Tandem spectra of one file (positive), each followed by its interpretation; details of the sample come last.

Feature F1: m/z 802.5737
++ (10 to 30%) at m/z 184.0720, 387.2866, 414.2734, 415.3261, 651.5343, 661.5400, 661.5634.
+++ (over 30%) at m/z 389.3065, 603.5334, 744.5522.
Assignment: Tentative composition C47H81NO7P+. A better scan would help confirm this. tR 416 s.
Fragment ions: 603.5334 C39H71O4+ (loss of C8H10NO3P); 389.3065 C25H41O3+; 387.2866 C25H39O3+; 184.0720 C5H15NO4P+

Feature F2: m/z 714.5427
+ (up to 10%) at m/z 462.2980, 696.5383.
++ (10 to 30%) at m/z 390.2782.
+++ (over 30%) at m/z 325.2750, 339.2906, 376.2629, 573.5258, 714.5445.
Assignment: Tentative composition C40H77NO7P+. tR 417 s.
Fragment ions: 714.5445 C40H77NO7P+ precursor; 573.5258 C38H69O3+ (loss of C2H8NO4P); 462.2980 C23H45NO6P+; 339.2906 C21H39O3+; 325.2750 C20H37O3+

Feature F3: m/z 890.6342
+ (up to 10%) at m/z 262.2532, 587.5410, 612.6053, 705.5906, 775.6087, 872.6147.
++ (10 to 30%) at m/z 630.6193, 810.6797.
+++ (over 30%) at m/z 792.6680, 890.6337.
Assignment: A weak lead: SHexCer 42:2;O2, C48H91NO11S, [M+H]+. tR 419 s.
Fragment ions: 890.6337 C48H92NO11S+ precursor; 810.6797 C48H92NO8+ (loss of SO3); 792.6680 C48H90NO7+ (loss of H2O4S); 705.5906 C40H81O9+ (loss of C8H11NO2S); 630.6193 C42H80NO2+; 612.6053 C42H78NO+; 262.2532 C18H32N+

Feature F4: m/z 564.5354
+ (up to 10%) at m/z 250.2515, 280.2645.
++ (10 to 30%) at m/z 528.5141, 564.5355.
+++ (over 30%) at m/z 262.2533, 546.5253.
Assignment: A weak lead: Cer 36:2;O2, C36H69NO3, [M+H]+. tR 419 s.
Fragment ions: 564.5355 C36H70NO3+ precursor; 546.5253 C36H68NO2+ (loss of H2O); 528.5141 C36H66NO+ (loss of 2 H2O); 280.2645 C18H34NO+; 262.2533 C18H32N+; 250.2515 C17H32N+

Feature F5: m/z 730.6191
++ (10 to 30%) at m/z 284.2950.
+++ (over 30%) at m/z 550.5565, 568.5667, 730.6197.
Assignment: Probably HexCer 36:0;O2, C42H83NO8, as [M+H]+. tR 420 s.
Fragment ions: 730.6197 C42H84NO8+ precursor; 568.5667 C36H74NO3+ (loss of C6H10O5); 550.5565 C36H72NO2+ (loss of C6H12O6); 284.2950 C18H38NO+

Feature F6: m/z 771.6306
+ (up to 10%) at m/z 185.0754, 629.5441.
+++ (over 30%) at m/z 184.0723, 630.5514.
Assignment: A weak lead: SM 39:2;O2, C44H87N2O6P, [M+H]+. tR 424 s.
Fragment ions: 184.0723 C5H15NO4P+

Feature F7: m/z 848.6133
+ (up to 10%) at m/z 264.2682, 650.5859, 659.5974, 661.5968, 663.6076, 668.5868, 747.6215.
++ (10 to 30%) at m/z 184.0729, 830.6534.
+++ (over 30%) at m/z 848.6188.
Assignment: Tentative composition C49H87NO8P+. tR 426 s.
Fragment ions: 848.6188 C49H87NO8P+ precursor; 747.6215 C49H81NO4+•; 659.5974 C43H79O4+ (loss of C6H8NO4P); 264.2682 C18H34N+; 184.0729 C5H15NO4P+

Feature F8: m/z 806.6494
+ (up to 10%) at m/z 644.5967.
++ (10 to 30%) at m/z 184.0737, 262.2538, 264.2683, 608.5765, 748.6104.
+++ (over 30%) at m/z 626.5845, 665.5461, 788.6376, 806.6419.
Assignment: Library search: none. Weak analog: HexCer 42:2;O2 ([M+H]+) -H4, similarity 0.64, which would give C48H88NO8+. No formula scored well. Neutral losses: H2O to 788.6376, C6H12O6 to 626.5845. tR 429 s.

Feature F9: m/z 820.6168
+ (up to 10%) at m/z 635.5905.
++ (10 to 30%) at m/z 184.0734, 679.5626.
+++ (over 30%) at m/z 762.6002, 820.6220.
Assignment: Tentative composition C48H87NO7P+. tR 429 s.

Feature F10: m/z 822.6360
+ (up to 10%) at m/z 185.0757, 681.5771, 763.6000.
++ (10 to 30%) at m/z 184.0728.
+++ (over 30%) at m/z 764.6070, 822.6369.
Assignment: Probably PC O-40:5, C48H88NO7P, as [M+H]+. tR 431 s.
Fragment ions: 822.6369 C48H89NO7P+ precursor; 764.6070 C46H85O6P+•; 763.6000 C46H84O6P+ (loss of C2H5NO); 184.0728 C5H15NO4P+

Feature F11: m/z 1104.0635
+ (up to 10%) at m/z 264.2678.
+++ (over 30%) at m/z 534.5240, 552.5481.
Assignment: The ion is C70H139N2O6+. Another ion of the same compound would help confirm this. Some main peaks are unassigned, so the spectrum may be mixed. tR 432 s.

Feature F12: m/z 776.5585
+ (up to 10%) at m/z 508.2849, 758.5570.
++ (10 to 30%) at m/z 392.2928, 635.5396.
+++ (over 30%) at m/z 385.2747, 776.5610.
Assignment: A weak lead: PE O-40:7, C45H78NO7P, [M+H]+. tR 434 s.
Fragment ions: 776.5610 C45H79NO7P+ precursor; 635.5396 C43H71O3+ (loss of C2H8NO4P); 508.2849 C27H43NO6P+; 385.2747 C25H37O3+

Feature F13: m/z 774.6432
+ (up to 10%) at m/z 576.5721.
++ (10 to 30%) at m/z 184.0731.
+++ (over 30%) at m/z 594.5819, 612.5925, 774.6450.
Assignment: Probably HexCer 38:0;O3, C44H87NO9, as [M+H]+. tR 443 s.
Fragment ions: 774.6450 C44H88NO9+ precursor; 612.5925 C38H78NO4+ (loss of C6H10O5); 594.5819 C38H76NO3+ (loss of C6H12O6); 576.5721 C38H74NO2+ (loss of C6H14O7); 184.0731 C9H12O4+•

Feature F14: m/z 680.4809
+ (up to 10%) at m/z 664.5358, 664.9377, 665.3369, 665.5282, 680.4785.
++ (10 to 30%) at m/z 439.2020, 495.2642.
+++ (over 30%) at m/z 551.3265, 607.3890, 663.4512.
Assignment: Tentatively Tris(2,4-di-tert-butylphenyl)phosphate, CC(C)(C)c1ccc(OP(=O)(Oc2ccc(C(C)(C)C)cc2C(C)(C)C)Oc2ccc(C(C)(C)C)cc2C(C)(C)C)c(C(C)(C)C)c1 (C42H63O4P, [M+NH4]+). tR 453 s.
Structure candidates for C42H63O4P [M+NH4]+, most likely first: Tris(2,4-di-tert-butylphenyl)phosphate, CC(C)(C)c1ccc(OP(=O)(Oc2ccc(C(C)(C)C)cc2C(C)(C)C)Oc2ccc(C(C)(C)C)cc2C(C)(C)C)c(C(C)(C)C)c1 0.60; tris(3,5-ditert-butylphenyl) phosphate, CC(C)(C)c1cc(OP(=O)(Oc2cc(C(C)(C)C)cc(C(C)(C)C)c2)Oc2cc(C(C)(C)C)cc(C(C)(C)C)c2)cc(C(C)(C)C)c1 0.04; other 0.36
Fragment ions: 680.4785 C42H67NO4P+ precursor; 663.4512 C42H64O4P+ (loss of NH3); 607.3890 C38H56O4P+ (loss of C4H11N); 551.3265 C34H48O4P+ (loss of C8H19N); 495.2642 C30H40O4P+ (loss of C12H27N); 439.2020 C26H32O4P+

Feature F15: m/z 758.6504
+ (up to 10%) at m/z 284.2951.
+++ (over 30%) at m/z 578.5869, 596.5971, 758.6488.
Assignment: Probably HexCer 38:0;O2, C44H87NO8, as [M+H]+. tR 454 s.
Fragment ions: 758.6488 C44H88NO8+ precursor; 596.5971 C38H78NO3+ (loss of C6H10O5); 578.5869 C38H76NO2+ (loss of C6H12O6); 284.2951 C18H38NO+

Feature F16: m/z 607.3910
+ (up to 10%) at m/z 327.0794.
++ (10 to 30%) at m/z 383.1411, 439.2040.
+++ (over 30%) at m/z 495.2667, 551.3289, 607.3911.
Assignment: Ion C38H56O4P+, likely [M+H]+ of C38H55O4P; structure open. Likely class: Organic phosphoric acids and derivatives. tR 455 s.
Structure candidates for C38H55O4P [M+H]+, most likely first: CC(C)(C)c1ccc(OP(=O)(Oc2ccc(C(C)(C)C)cc2C(C)(C)C)Oc2ccc(C(C)(C)C)cc2C(C)(C)C)cc1 (in silico) 0.16; (2-tert-butylphenyl) bis(2,4-ditert-butylphenyl) phosphate, CC(C)(C)c1ccc(OP(=O)(Oc2ccccc2C(C)(C)C)Oc2ccc(C(C)(C)C)cc2C(C)(C)C)c(C(C)(C)C)c1 0.04; other 0.80
Fragment ions: 607.3911 C38H56O4P+ precursor; 551.3289 C34H48O4P+ (loss of C4H8); 495.2667 C30H40O4P+ (loss of C8H16); 439.2040 C26H32O4P+ (loss of C12H24); 383.1411 C22H24O4P+

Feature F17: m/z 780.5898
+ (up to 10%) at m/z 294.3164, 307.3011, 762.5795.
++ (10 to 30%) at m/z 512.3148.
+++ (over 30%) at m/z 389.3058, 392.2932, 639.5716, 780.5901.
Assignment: A weak lead: PE O-40:5, C45H82NO7P, [M+H]+. tR 459 s.
Fragment ions: 780.5901 C45H83NO7P+ precursor; 762.5795 C45H81NO6P+ (loss of H2O); 639.5716 C43H75O3+ (loss of C2H8NO4P); 512.3148 C27H47NO6P+; 389.3058 C25H41O3+; 307.3011 C21H39O+; 294.3164 C20H40N+

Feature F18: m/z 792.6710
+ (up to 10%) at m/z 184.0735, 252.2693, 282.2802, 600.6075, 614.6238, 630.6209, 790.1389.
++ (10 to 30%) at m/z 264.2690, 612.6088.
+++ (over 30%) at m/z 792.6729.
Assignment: A weak lead: HexCer 42:2;O2, C48H91NO8, [M+H-H2O]+. tR 474 s.
Fragment ions: 792.6729 C48H90NO7+ precursor; 630.6209 C42H80NO2+ (loss of C6H10O5); 614.6238 C42H80NO+ (loss of C6H10O6); 612.6088 C42H78NO+ (loss of C6H12O6); 600.6075 C41H78NO+ (loss of C7H12O6); 282.2802 C18H36NO+; 264.2690 C18H34N+; 252.2693 C17H34N+; 184.0735 C9H12O4+•

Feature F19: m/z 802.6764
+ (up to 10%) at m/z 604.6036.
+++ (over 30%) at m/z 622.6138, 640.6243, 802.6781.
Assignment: Probably HexCer 40:0;O3, C46H91NO9, as [M+H]+. tR 474 s.
Fragment ions: 802.6781 C46H92NO9+ precursor; 640.6243 C40H82NO4+ (loss of C6H10O5); 622.6138 C40H80NO3+ (loss of C6H12O6); 604.6036 C40H78NO2+ (loss of C6H14O7)

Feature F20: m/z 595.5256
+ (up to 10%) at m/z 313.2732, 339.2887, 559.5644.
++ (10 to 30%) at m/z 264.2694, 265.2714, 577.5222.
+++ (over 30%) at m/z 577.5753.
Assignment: Tentative composition C37H71O5+. Some main peaks are unassigned, so the spectrum may be mixed. tR 481 s.

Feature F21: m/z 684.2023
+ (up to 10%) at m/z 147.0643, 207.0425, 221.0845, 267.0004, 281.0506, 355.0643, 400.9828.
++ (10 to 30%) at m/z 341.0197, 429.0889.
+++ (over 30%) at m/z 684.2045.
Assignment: Reads as siloxane background ion. tR 484 s.

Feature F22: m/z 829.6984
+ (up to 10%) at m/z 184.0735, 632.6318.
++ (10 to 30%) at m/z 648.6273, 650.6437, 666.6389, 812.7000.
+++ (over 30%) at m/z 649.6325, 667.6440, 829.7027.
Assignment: A weak lead: HexCer 42:1;O3, C48H93NO9, [M+H]+. What was isolated is the M+1 isotope of that ion. tR 485 s.

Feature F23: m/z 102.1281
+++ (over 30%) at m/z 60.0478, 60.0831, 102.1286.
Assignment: Tentative composition C6H16N+. tR 485 s.

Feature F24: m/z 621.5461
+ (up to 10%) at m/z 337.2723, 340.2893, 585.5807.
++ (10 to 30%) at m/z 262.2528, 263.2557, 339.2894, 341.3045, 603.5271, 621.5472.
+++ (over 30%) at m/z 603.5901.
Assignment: Tentative composition C39H73O5+. Some main peaks are unassigned, so the spectrum may be mixed. tR 486 s.

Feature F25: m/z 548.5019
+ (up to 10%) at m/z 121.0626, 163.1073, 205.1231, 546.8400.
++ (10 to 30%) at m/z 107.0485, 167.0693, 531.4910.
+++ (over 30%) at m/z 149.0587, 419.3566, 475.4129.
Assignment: [M+NH4]+ of C35H62O3; probably Irganox 1076, CCCCCCCCCCCCCCCCCCOC(=O)CCc1cc(C(C)(C)C)c(O)c(C(C)(C)C)c1 or a near isomer. Likely class: Fatty Acyls. tR 491 s.
Structure candidates for C35H62O3 [M+NH4]+, most likely first: Irganox 1076, CCCCCCCCCCCCCCCCCCOC(=O)CCc1cc(C(C)(C)C)c(O)c(C(C)(C)C)c1 0.77; octadecyl 3-(2,3-ditert-butyl-4-hydroxyphenyl)propanoate, CCCCCCCCCCCCCCCCCCOC(=O)CCc1ccc(O)c(C(C)(C)C)c1C(C)(C)C 0.03; other 0.20
Fragment ions: 475.4129 C31H55O3+ (loss of C4H11N); 205.1231 C13H17O2+; 167.0693 C9H11O3+; 149.0587 C9H9O2+; 107.0485 C7H7O+

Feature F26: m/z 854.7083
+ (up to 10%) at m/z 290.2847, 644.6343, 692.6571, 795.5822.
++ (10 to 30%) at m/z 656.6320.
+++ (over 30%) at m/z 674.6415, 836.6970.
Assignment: A weak lead: HexCer 44:2;O3, C50H95NO9, [M+H]+. tR 495 s.
Fragment ions: 836.6970 C50H94NO8+ (loss of H2O); 692.6571 C44H86NO4+ (loss of C6H10O5); 674.6415 C44H84NO3+ (loss of C6H12O6); 656.6320 C44H82NO2+ (loss of C6H14O7); 644.6343 C43H82NO2+; 290.2847 C20H36N+

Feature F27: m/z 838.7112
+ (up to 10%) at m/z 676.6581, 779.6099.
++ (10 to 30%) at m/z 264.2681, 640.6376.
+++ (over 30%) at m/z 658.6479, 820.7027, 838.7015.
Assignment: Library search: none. No formula scored well. Neutral losses: H2O to 820.7027, C6H12O6 to 658.6479. tR 502 s.

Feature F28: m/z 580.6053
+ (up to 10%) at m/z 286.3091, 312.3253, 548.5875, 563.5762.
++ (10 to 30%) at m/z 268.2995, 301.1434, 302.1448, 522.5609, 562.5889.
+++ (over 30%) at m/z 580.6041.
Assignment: Ion C38H78NO2+, likely [M+H]+ of C38H77NO2; structure open. A better scan would help confirm this. tR 512 s.
Structure candidates for C38H77NO2 [M+H]+, most likely first: N-[(2S,3R)-3-hydroxyoctadecan-2-yl]icosanamide, CCCCCCCCCCCCCCCCCCCC(=O)NC(C)C(O)CCCCCCCCCCCCCCC 0.23; N-(1-hydroxyoctadecan-2-yl)icosanamide, CCCCCCCCCCCCCCCCCCCC(=O)NC(CO)CCCCCCCCCCCCCCCC 0.08; other 0.69
Fragment ions: 580.6041 C38H78NO2+ precursor; 563.5762 C38H75O2+ (loss of NH3); 562.5889 C38H76NO+ (loss of H2O); 522.5609 C35H72NO+ (loss of C3H6O); 312.3253 C20H42NO+; 286.3091 C18H40NO+; 268.2995 C18H38N+

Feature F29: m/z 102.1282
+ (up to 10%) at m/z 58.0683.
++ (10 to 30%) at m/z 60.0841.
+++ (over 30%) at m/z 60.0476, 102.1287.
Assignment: Tentative composition C6H16N+. tR 513 s.

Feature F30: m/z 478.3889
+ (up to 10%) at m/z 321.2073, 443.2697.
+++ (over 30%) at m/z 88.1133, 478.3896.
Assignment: Tentative composition C29H52NO4+. A better scan would help confirm this. tR 517 s.

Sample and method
Source: Mus musculus
Time: 24 weeks of age
Material: dorsal root ganglia
Treatment: high-fat diet
Strain: C57BL/6
Project: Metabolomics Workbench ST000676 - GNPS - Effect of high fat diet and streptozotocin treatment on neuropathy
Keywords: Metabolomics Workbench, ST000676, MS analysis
